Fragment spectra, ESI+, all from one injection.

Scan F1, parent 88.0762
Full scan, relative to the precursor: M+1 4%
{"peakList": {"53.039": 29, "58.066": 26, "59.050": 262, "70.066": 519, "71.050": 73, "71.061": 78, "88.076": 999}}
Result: Likely formula C4H9NO ([M+H]+, ion C4H10NO+). RT = 965 s Energy setting: 30.
Peak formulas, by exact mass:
- 53.039 C4H5+ (loss of H2O + NH3)
- 58.066 C3H8N+ (loss of CH2O)
- 59.050 C3H7O+ (loss of CH3N)
- 70.066 C4H8N+ (loss of H2O)
- 71.050 C4H7O+ (loss of NH3)
- 88.076 precursor
Structure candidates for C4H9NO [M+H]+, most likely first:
- 0.12 3-aminobut-3-en-2-ol, C=C(N)C(C)O
- 0.04 1-aminobut-3-en-1-ol, C=CCC(N)O
- 0.04 2-methylazetidin-2-ol, CC1(O)CCN1
- 0.80 something else

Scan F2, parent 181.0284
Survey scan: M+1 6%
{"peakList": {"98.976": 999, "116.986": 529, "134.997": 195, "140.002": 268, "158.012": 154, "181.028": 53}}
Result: Probably not a sample metabolite as such: calcium adduct ion, CaC6H9N2O2+. RT = 973 s Energy setting: 30.

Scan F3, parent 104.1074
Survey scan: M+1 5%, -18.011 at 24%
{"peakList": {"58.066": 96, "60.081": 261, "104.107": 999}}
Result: [M]+ of C5H14NO, probably Choline, C[N+](C)(C)CCO. Likely class: Organonitrogen compounds. A better scan would help confirm this. RT = 968 s Energy setting: 30.
Peak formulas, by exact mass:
- 58.066 C3H8N+ dimethyliminium
- 60.081 C3H10N+ protonated trimethylamine
- 104.107 precursor
Structure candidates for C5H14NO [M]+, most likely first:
- 0.87 Choline, C[N+](C)(C)CCO
- 0.13 something else

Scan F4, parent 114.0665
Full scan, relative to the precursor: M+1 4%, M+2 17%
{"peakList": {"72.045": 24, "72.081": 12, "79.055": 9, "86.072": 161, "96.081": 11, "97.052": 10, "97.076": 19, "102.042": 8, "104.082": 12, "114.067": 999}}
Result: Tentatively Creatinine, CN1CC(=O)NC1=N or a related isomer (C4H7N3O, [M+H]+). Likely class: Carboxylic acids and derivatives. RT = 974 s Energy setting: 30.
Peak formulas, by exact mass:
- 72.045 C3H6NO+ (loss of CH2N2)
- 86.072 C3H8N3+ (loss of CO)
- 114.067 precursor
Structure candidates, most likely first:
- 0.38 Creatinine, CN1CC(=O)NC1=N as [M+H]+
- 0.07 Creatine, CN(CC(=O)O)C(=N)N as [M+H-H2O]+
- 0.55 something else

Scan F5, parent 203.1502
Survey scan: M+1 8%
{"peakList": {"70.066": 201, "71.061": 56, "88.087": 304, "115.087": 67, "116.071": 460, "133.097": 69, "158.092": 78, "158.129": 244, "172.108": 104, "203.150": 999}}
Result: [M+H]+ of C8H18N4O2; best candidate, uncertain: Symmetric dimethylarginine, CN=C(NC)NCCCC(N)C(=O)O. Likely class: Carboxylic acids and derivatives. RT = 963 s Energy setting: 30.
Peak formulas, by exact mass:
- 70.066 C4H8N+ (loss of C4H11N3O2)
- 71.061 C3H7N2+ (loss of C5H12N2O2)
- 88.087 C3H10N3+ (loss of C5H9NO2)
- 115.087 C5H11N2O+ (loss of C3H8N2O)
- 116.071 C5H10NO2+ (loss of C3H9N3)
- 133.097 C5H13N2O2+ (loss of C3H6N2)
- 158.092 C6H12N3O2+ (loss of C2H7N)
- 158.129 C7H16N3O+ (loss of CH3NO)
- 172.108 C7H14N3O2+ (loss of CH5N)
- 203.150 precursor
Structure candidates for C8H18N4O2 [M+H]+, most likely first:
- 0.53 Symmetric dimethylarginine, CN=C(NC)NCCCC(N)C(=O)O
- 0.12 N,N-dimethylarginine, [H]N=C(NCCCC(N)C(=O)O)N(C)C
- 0.35 something else

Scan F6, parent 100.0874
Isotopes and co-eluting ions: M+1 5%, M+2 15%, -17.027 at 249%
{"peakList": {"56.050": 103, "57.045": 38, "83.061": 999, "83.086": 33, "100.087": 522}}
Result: Likely formula C4H9N3 ([M+H]+, ion C4H10N3+). RT = 968 s Energy setting: 30.
Peak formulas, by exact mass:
- 56.050 C3H6N+ (loss of CH4N2)
- 83.061 C4H7N2+ (loss of NH3)
- 100.087 precursor

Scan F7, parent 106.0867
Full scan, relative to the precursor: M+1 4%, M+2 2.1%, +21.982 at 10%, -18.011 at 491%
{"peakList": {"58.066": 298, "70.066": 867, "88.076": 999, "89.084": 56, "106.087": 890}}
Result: [M+H]+ of C4H11NO2, probably Diethanolamine, OCCNCCO. Likely class: Organonitrogen compounds. RT = 973 s Energy setting: 30.
Peak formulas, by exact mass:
- 58.066 C3H8N+ (loss of CH4O2)
- 70.066 C4H8N+ (loss of 2 H2O)
- 88.076 C4H10NO+ (loss of H2O)
- 106.087 precursor
Structure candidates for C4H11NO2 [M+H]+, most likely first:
- 0.71 Diethanolamine, OCCNCCO
- 0.29 something else

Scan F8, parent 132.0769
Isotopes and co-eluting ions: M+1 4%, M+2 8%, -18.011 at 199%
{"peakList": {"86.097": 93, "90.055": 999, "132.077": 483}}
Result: Likely formula C4H9N3O2 ([M+H]+, ion C4H10N3O2+). Likely class: Carboxylic acids and derivatives. RT = 966 s Energy setting: 30.
Peak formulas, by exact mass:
- 90.055 C3H8NO2+ (loss of CH2N2)
- 132.077 precursor
Structure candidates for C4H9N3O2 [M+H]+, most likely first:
- 0.32 Creatine, CN(CC(=O)O)C(=N)N
- 0.06 2-carbamimidamidopropanoic acid, CC(NC(=N)N)C(=O)O
- 0.03 3-Guanidinopropionic acid, NC(N)=NCCC(=O)O
- 0.59 something else

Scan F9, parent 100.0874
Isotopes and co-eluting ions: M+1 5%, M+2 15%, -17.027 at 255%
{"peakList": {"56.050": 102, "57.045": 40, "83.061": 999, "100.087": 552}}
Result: Likely formula C4H9N3 ([M+H]+, ion C4H10N3+). RT = 973 s Energy setting: 30.
Peak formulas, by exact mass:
- 56.050 C3H6N+ (loss of CH4N2)
- 57.045 C2H5N2+ (loss of C2H5N)
- 83.061 C4H7N2+ (loss of NH3)
- 100.087 precursor

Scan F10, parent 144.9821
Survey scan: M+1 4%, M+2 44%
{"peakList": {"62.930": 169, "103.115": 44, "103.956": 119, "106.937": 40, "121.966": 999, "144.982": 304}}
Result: Likely inorganic or metal-containing ion. RT = 967 s Energy setting: 30.

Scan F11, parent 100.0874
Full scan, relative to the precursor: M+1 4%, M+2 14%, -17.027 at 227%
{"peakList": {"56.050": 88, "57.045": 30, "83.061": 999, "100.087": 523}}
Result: Losses from the precursor: NH3 to 83.061. Low-mass fragments fit 83.061 C4H7N2+. RT = 964 s Energy setting: 30.

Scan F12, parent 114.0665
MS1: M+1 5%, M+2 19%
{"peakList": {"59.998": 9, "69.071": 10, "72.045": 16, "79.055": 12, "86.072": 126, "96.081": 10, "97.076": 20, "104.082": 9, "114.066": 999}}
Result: Tentatively Creatinine, CN1CC(=O)NC1=N or a related isomer (C4H7N3O, [M+H]+). Likely class: Carboxylic acids and derivatives. RT = 967 s Energy setting: 30.
Peak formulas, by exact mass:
- 72.045 C3H6NO+ (loss of CH2N2)
- 86.072 C3H8N3+ (loss of CO)
- 114.066 precursor
Structure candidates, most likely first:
- 0.38 Creatinine, CN1CC(=O)NC1=N as [M+H]+
- 0.07 Creatine, CN(CC(=O)O)C(=N)N as [M+H-H2O]+
- 0.55 something else

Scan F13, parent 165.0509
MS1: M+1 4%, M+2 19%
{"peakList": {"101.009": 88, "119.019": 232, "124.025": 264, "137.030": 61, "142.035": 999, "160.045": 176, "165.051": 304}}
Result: Probably not a sample metabolite as such: magnesium adduct ion, MgC6H9N2O2+. RT = 965 s Energy setting: 30.

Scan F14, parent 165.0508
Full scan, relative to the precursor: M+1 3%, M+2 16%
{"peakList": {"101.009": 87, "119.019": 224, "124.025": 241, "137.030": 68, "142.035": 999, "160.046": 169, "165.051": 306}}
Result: Probably not a sample metabolite as such: magnesium adduct ion, MgC6H9N2O2+. RT = 970 s Energy setting: 30.

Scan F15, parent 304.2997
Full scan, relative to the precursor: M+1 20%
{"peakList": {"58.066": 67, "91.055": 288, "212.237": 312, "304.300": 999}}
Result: Tentatively Benzododecinium, CCCCCCCCCCCC[N+](C)(C)Cc1ccccc1 or a related isomer (C21H38N, [M]+). Likely class: Benzene and substituted derivatives. RT = 974 s Energy setting: 30.
Peak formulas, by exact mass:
- 58.066 C3H8N+
- 91.055 C7H7+
- 212.237 C14H30N+ (loss of C7H8)
- 304.300 precursor
Structure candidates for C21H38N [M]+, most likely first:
- 0.53 Benzododecinium, CCCCCCCCCCCC[N+](C)(C)Cc1ccccc1
- 0.47 something else

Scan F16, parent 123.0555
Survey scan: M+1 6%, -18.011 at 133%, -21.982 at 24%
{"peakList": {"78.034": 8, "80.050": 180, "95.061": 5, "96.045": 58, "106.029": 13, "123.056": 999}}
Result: [M+H]+ of C6H6N2O; best candidate, uncertain: Nicotinamide, NC(=O)c1cccnc1. Likely class: Pyridines and derivatives. RT = 973 s Energy setting: 30.
Peak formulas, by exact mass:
- 78.034 C5H4N+ (loss of CH3NO)
- 80.050 C5H6N+ (loss of HNCO)
- 96.045 C5H6NO+ (loss of HCN)
- 106.029 C6H4NO+ (loss of NH3)
- 123.056 precursor
Structure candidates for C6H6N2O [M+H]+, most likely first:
- 0.64 Nicotinamide, NC(=O)c1cccnc1
- 0.36 something else

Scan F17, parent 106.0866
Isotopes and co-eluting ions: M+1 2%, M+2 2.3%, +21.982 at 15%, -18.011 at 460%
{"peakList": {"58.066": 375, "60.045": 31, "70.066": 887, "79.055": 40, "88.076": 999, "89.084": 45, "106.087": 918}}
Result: [M+H]+ of C4H11NO2; best candidate, uncertain: Diethanolamine, OCCNCCO. RT = 969 s Energy setting: 30.
Peak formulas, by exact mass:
- 58.066 C3H8N+ (loss of CH4O2)
- 70.066 C4H8N+ (loss of 2 H2O)
- 88.076 C4H10NO+ (loss of H2O)
- 106.087 precursor
Structure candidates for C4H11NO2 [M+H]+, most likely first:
- 0.62 Diethanolamine, OCCNCCO
- 0.38 something else

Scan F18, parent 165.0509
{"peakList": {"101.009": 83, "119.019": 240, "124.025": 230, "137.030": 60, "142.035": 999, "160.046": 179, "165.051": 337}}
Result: Probably not a sample metabolite as such: magnesium adduct ion, MgC6H9N2O2+. RT = 973 s Energy setting: 30.

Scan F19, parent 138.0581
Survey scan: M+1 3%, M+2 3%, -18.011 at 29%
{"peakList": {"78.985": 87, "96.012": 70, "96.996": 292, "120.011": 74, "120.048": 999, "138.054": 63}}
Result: Losses from the precursor: H2O to 120.048. Ranked ion formulas (unconfirmed): C4H12NO2S+ 0.78. If right, neutral C4H11NO2S, [M+H]+. If C4H12NO2S+: fragment formulas: 120.048 C4H10NOS+, 96.012 CH6NO2S+, 78.985 CH3O2S+. RT = 965 s Energy setting: 30.

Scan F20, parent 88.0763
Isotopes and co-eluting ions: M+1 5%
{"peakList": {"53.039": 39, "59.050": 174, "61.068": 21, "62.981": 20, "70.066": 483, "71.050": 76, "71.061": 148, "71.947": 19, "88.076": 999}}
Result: Likely formula C4H9NO ([M+H]+, ion C4H10NO+). RT = 972 s Energy setting: 30.
Peak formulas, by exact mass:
- 53.039 C4H5+ (loss of H2O + NH3)
- 59.050 C3H7O+ (loss of CH3N)
- 70.066 C4H8N+ (loss of H2O)
- 71.050 C4H7O+ (loss of NH3)
- 88.076 precursor
Structure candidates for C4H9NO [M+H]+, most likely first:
- 0.12 3-aminobut-3-en-2-ol, C=C(N)C(C)O
- 0.04 1-aminobut-3-en-1-ol, C=CCC(N)O
- 0.04 2-methylazetidin-2-ol, CC1(O)CCN1
- 0.80 something else

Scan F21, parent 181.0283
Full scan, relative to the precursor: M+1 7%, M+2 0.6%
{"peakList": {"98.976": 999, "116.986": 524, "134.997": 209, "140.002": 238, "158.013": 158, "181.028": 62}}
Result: Probably not a sample metabolite as such: calcium adduct ion, CaC6H9N2O2+. RT = 969 s Energy setting: 30.

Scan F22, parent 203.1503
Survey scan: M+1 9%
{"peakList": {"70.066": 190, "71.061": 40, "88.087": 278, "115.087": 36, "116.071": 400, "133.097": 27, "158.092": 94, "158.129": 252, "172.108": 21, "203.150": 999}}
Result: [M+H]+ of C8H18N4O2; best candidate, uncertain: Symmetric dimethylarginine, CN=C(NC)NCCCC(N)C(=O)O. Likely class: Carboxylic acids and derivatives. RT = 967 s Energy setting: 30.
Peak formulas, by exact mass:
- 70.066 C4H8N+ (loss of C4H11N3O2)
- 71.061 C3H7N2+ (loss of C5H12N2O2)
- 88.087 C3H10N3+ (loss of C5H9NO2)
- 115.087 C5H11N2O+ (loss of C3H8N2O)
- 116.071 C5H10NO2+ (loss of C3H9N3)
- 133.097 C5H13N2O2+ (loss of C3H6N2)
- 158.092 C6H12N3O2+ (loss of C2H7N)
- 158.129 C7H16N3O+ (loss of CH3NO)
- 172.108 C7H14N3O2+ (loss of CH5N)
- 203.150 precursor
Structure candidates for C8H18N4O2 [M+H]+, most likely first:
- 0.53 Symmetric dimethylarginine, CN=C(NC)NCCCC(N)C(=O)O
- 0.12 N,N-dimethylarginine, [H]N=C(NCCCC(N)C(=O)O)N(C)C
- 0.35 something else

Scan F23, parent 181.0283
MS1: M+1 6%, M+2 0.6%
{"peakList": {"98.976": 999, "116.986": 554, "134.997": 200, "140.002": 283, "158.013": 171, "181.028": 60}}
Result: Probably not a sample metabolite as such: calcium adduct ion, CaC6H9N2O2+. RT = 965 s Energy setting: 30.

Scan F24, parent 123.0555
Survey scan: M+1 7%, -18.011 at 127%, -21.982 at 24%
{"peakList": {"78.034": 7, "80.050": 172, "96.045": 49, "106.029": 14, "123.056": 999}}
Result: [M+H]+ of C6H6N2O; best candidate, uncertain: Nicotinamide, NC(=O)c1cccnc1. Likely class: Pyridines and derivatives. RT = 966 s Energy setting: 30.
Peak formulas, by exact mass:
- 80.050 C5H6N+ (loss of HNCO)
- 96.045 C5H6NO+ (loss of HCN)
- 106.029 C6H4NO+ (loss of NH3)
- 123.056 precursor
Structure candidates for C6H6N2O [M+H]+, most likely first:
- 0.65 Nicotinamide, NC(=O)c1cccnc1
- 0.35 something else

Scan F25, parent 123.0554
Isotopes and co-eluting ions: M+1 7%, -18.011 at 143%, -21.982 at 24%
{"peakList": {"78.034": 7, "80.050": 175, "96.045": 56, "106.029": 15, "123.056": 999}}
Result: [M+H]+ of C6H6N2O; best candidate, uncertain: Nicotinamide, NC(=O)c1cccnc1. Likely class: Pyridines and derivatives. RT = 969 s Energy setting: 30.
Peak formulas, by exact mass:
- 80.050 C5H6N+ (loss of HNCO)
- 96.045 C5H6NO+ (loss of HCN)
- 106.029 C6H4NO+ (loss of NH3)
- 123.056 precursor
Structure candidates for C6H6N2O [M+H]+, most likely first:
- 0.65 Nicotinamide, NC(=O)c1cccnc1
- 0.35 something else

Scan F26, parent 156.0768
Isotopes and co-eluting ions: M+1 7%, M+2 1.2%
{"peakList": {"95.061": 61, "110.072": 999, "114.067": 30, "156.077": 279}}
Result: [M+H]+ of C6H9N3O2, probably histidine, NC(Cc1c[nH]cn1)C(=O)O. Likely class: Carboxylic acids and derivatives. RT = 974 s Energy setting: 30.
Peak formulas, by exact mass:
- 95.061 C5H7N2+ (loss of CH3NO2)
- 110.072 C5H8N3+ histidine immonium
- 156.077 precursor
Structure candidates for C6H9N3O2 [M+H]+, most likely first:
- 0.90 histidine, NC(Cc1c[nH]cn1)C(=O)O
- 0.10 something else

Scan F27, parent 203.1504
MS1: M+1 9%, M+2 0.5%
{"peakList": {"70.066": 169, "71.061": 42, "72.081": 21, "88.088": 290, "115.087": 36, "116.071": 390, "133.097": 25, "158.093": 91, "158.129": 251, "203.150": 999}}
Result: [M+H]+ of C8H18N4O2; best candidate, uncertain: Symmetric dimethylarginine, CN=C(NC)NCCCC(N)C(=O)O. Likely class: Carboxylic acids and derivatives. RT = 974 s Energy setting: 30.
Peak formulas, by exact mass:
- 70.066 C4H8N+ (loss of C4H11N3O2)
- 71.061 C3H7N2+ (loss of C5H12N2O2)
- 72.081 C4H10N+ (loss of C4H9N3O2)
- 88.088 C3H10N3+ (loss of C5H9NO2)
- 115.087 C5H11N2O+ (loss of C3H8N2O)
- 116.071 C5H10NO2+ (loss of C3H9N3)
- 133.097 C5H13N2O2+ (loss of C3H6N2)
- 158.093 C6H12N3O2+ (loss of C2H7N)
- 158.129 C7H16N3O+ (loss of CH3NO)
- 203.150 precursor
Structure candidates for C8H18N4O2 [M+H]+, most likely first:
- 0.53 Symmetric dimethylarginine, CN=C(NC)NCCCC(N)C(=O)O
- 0.12 N,N-dimethylarginine, [H]N=C(NCCCC(N)C(=O)O)N(C)C
- 0.35 something else

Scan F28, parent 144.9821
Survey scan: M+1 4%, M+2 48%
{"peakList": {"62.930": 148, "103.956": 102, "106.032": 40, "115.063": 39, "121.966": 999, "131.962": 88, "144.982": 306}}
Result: Likely inorganic or metal-containing ion. RT = 971 s Energy setting: 30.

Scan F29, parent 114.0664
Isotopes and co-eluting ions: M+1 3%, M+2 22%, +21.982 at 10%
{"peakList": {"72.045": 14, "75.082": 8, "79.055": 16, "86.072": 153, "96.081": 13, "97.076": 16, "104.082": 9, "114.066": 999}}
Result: Tentatively Creatinine, CN1CC(=O)NC1=N or a related isomer (C4H7N3O, [M+H]+). Likely class: Carboxylic acids and derivatives. RT = 970 s Energy setting: 30.
Peak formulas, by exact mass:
- 72.045 C3H6NO+ (loss of CH2N2)
- 86.072 C3H8N3+ (loss of CO)
- 114.066 precursor
Structure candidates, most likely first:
- 0.38 Creatinine, CN1CC(=O)NC1=N as [M+H]+
- 0.07 Creatine, CN(CC(=O)O)C(=N)N as [M+H-H2O]+
- 0.55 something else

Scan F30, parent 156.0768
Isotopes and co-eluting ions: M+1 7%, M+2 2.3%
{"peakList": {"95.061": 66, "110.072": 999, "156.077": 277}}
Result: [M+H]+ of C6H9N3O2, probably histidine, NC(Cc1c[nH]cn1)C(=O)O. Likely class: Carboxylic acids and derivatives. RT = 970 s Energy setting: 30.
Peak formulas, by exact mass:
- 95.061 C5H7N2+ (loss of CH3NO2)
- 110.072 C5H8N3+ histidine immonium
- 156.077 precursor
Structure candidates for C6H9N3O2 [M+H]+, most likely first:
- 0.90 histidine, NC(Cc1c[nH]cn1)C(=O)O
- 0.10 something else

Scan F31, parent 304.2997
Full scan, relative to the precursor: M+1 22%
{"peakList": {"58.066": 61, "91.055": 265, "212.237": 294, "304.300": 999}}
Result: Tentatively Benzododecinium, CCCCCCCCCCCC[N+](C)(C)Cc1ccccc1 or a related isomer (C21H38N, [M]+). Likely class: Benzene and substituted derivatives. RT = 970 s Energy setting: 30.
Peak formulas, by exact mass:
- 58.066 C3H8N+
- 91.055 C7H7+
- 212.237 C14H30N+ (loss of C7H8)
- 304.300 precursor
Structure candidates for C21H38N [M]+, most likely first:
- 0.53 Benzododecinium, CCCCCCCCCCCC[N+](C)(C)Cc1ccccc1
- 0.47 something else

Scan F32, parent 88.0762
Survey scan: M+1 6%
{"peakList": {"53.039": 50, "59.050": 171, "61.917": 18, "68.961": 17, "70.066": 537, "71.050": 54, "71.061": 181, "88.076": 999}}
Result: Likely formula C4H9NO ([M+H]+, ion C4H10NO+). RT = 969 s Energy setting: 30.
Peak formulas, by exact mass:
- 53.039 C4H5+ (loss of H2O + NH3)
- 59.050 C3H7O+ (loss of CH3N)
- 70.066 C4H8N+ (loss of H2O)
- 71.050 C4H7O+ (loss of NH3)
- 88.076 precursor
Structure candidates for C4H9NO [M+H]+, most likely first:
- 0.12 3-aminobut-3-en-2-ol, C=C(N)C(C)O
- 0.04 1-aminobut-3-en-1-ol, C=CCC(N)O
- 0.04 2-methylazetidin-2-ol, CC1(O)CCN1
- 0.80 something else

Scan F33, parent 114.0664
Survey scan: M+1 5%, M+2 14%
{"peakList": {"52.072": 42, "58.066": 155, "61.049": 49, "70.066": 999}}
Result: Tentative composition C4H8N3O+. RT = 963 s Energy setting: 30.

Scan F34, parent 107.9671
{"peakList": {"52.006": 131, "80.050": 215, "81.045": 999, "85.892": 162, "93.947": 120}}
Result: Not annotated. RT = 971 s Energy setting: 30.

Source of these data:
Sample origin: Mus musculus
Instrument: Thermo Q Exactive HF-X Orbitrap
Run details: genotype: hepatic Pptc7 knockout; extract: acetonitrile/methanol/water 4/4/2; treatment: fasting 18 h; material: Liver; method: HILIC positive mode; chromatography: HILIC; Merck ZIC-HILIC (2.1x100 mm, 3.5 μm)
Dataset: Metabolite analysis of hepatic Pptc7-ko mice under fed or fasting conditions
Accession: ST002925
